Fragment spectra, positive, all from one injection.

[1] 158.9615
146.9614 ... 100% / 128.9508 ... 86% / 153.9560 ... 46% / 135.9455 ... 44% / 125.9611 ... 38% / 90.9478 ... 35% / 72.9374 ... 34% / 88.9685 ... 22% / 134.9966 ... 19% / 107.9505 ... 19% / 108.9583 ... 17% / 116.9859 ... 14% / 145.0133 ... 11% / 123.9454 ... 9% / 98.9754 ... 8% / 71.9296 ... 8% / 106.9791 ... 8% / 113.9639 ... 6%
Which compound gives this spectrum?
Reads as inorganic or metal-containing ion. RT = 3.8 min

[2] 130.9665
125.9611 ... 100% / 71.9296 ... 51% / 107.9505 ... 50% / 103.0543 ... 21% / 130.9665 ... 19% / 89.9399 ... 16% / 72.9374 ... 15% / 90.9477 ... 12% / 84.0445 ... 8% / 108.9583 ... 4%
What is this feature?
Reads as inorganic or metal-containing ion. RT = 3.8 min

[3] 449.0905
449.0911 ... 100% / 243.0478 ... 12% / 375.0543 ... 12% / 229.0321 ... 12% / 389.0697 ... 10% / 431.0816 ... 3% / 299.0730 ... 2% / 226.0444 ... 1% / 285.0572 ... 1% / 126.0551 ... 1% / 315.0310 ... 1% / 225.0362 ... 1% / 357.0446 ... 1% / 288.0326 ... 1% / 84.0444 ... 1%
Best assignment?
Best ion formula, uncertain: C15H22NaO14+. RT = 3.8 min.
Assigned peaks: 225.0362 C8H10NaO6+; 229.0321 C7H10NaO7+; 243.0478 C8H12NaO7+; 285.0572 C10H14NaO8+; 299.0730 C11H16NaO8+; 357.0446 C14H13O11+ loss of CH9NaO3; 375.0543 C12H16NaO12+ loss of C3H6O2; 389.0697 C13H18NaO12+ loss of C2H4O2; 431.0816 C15H20NaO13+ loss of H2O; 449.0911 precursor

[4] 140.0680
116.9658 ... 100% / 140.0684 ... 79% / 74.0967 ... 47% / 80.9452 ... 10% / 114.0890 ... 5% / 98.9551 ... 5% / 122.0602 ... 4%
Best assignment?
Reads as inorganic or metal-containing ion. This scan alone may not settle the call. RT = 3.9 min

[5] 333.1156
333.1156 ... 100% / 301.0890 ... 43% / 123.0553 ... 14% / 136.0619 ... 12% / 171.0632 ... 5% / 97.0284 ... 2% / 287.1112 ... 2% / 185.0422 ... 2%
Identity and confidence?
C12H22NaO9+; most likely C12H22O9 as [M+Na]+. No structure assigned. This scan alone may not settle the call. RT = 3.9 min.
Assigned peaks: 97.0284 C5H5O2+; 171.0632 C6H12NaO4+; 185.0422 C6H10NaO5+; 287.1112 C11H20NaO7+ loss of CH2O2; 301.0890 C11H18NaO8+ loss of CH4O; 333.1156 precursor

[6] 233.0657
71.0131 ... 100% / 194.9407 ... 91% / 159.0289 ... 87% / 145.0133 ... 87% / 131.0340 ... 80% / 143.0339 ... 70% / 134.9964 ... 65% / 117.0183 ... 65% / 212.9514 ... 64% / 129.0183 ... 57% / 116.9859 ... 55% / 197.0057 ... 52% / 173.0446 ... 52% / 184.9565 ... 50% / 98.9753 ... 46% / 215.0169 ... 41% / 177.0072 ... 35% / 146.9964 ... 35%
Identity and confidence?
Best ion formula, uncertain: C9H13O7+. The call may need more than this one scan. RT = 3.9 min.
Assigned peaks: 71.0131 C3H3O2+; 117.0183 C4H5O4+; 129.0183 C5H5O4+; 131.0340 C5H7O4+; 143.0339 C6H7O4+ loss of C3H6O3; 145.0133 C5H5O5+ loss of C4H8O2; 159.0289 C6H7O5+ loss of C3H6O2; 173.0446 C7H9O5+ loss of C2H4O2

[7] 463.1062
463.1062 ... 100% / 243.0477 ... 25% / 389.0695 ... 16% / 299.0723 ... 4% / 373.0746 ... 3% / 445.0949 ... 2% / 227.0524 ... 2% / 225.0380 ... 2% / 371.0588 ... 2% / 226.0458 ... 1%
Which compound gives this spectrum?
Best ion formula, uncertain: C16H24NaO14+. RT = 3.9 min.
Assigned peaks: 225.0380 C8H10NaO6+; 227.0524 C8H12NaO6+; 243.0477 C8H12NaO7+; 371.0588 C13H16NaO11+ loss of C3H8O3; 373.0746 C13H18NaO11+ loss of C3H6O3; 389.0695 C13H18NaO12+ loss of C3H6O2; 445.0949 C16H22NaO13+ loss of H2O; 463.1062 precursor

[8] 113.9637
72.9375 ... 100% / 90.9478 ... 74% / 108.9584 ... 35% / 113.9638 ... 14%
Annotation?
Reads as iron adduct ion (FeC2H4NO+). RT = 4.0 min

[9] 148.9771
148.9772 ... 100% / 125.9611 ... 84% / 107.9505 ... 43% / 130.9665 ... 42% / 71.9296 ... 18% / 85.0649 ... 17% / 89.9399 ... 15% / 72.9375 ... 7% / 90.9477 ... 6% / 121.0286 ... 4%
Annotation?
Reads as iron adduct ion (FeC2H7NO3+). RT = 4.0 min

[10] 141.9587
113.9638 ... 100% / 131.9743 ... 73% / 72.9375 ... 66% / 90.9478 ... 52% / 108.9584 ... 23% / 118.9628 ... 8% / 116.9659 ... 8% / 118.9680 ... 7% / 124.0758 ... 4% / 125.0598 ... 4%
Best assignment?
Reads as inorganic or metal-containing ion. RT = 4.0 min

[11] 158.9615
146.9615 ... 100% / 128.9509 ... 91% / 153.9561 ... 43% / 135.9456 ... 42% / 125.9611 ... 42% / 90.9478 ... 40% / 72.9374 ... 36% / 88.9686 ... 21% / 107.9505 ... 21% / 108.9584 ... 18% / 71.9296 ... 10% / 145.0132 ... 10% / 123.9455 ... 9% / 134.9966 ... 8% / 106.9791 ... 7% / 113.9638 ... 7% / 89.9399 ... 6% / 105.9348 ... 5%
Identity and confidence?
Reads as inorganic or metal-containing ion. RT = 4.0 min

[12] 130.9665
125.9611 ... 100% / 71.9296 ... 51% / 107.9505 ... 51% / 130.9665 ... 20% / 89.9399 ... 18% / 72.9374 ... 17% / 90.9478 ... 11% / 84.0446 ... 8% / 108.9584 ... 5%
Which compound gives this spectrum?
Reads as inorganic or metal-containing ion. RT = 4.0 min

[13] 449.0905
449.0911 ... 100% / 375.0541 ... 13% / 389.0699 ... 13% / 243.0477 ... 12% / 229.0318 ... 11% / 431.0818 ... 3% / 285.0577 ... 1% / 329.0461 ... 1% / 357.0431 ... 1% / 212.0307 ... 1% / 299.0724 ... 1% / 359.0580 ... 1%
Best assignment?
Best ion formula, uncertain: C15H22NaO14+. RT = 4.0 min.
Assigned peaks: 229.0318 C7H10NaO7+; 243.0477 C8H12NaO7+; 285.0577 C10H14NaO8+; 357.0431 C12H14NaO11+ loss of C3H8O3; 359.0580 C12H16NaO11+ loss of C3H6O3; 375.0541 C12H16NaO12+ loss of C3H6O2; 389.0699 C13H18NaO12+ loss of C2H4O2; 449.0911 precursor

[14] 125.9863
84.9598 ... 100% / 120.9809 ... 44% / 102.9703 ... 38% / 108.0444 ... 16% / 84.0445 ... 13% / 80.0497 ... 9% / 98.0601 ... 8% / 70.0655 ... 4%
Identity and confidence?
Reads as calcium adduct ion (CaC3H4NO2+). RT = 4.0 min

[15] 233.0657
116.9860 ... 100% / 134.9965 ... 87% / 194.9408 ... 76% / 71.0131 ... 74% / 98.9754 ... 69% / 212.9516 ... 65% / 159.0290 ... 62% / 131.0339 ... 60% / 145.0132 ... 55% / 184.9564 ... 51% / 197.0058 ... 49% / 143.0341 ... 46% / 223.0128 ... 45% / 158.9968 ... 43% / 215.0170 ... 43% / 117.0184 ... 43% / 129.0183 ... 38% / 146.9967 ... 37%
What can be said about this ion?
Ion formula C9H13O7+; adduct and structure open. This scan alone may not settle the call. Some main peaks are unassigned, so the spectrum may be mixed. RT = 4.0 min

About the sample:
Organism: Solanum lycopersicum
MS platform: Q Exactive
Preparation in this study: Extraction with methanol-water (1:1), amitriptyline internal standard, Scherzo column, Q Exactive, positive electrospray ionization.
Extract: methanol-water (1:1)
Method: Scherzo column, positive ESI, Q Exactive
Time: 2 days post planting
Material: Seedling
Title: Tomato Endophyte Positive Mode
Tags: Tomato, Endophyte
